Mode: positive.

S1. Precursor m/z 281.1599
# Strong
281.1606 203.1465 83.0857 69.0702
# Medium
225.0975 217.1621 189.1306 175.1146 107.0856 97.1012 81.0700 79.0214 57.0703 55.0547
Best ion formula, uncertain: C12H25O7+. Another ion of the same compound would help confirm this. Confidence 0.87. Retention 146 s.
Peak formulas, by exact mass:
- m/z 281.1606 precursor
- m/z 225.0975 C8H17O7+ (loss of C4H8)
- m/z 107.0856 C8H11+ (loss of C4H14O7)
- m/z 97.1012 C7H13+ (loss of C5H12O7)
- m/z 83.0857 C6H11+ (loss of C6H14O7)
- m/z 81.0700 C6H9+
- m/z 69.0702 C5H9+
- m/z 57.0703 C4H9+
- m/z 55.0547 C4H7+

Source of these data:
Source given for the study: environmental samples
Mass spectrometer: Q Exactive
Preparation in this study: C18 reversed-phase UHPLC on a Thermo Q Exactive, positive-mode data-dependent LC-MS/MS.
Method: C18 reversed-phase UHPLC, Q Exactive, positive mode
Title: EMP 500 Metabolomics
MassIVE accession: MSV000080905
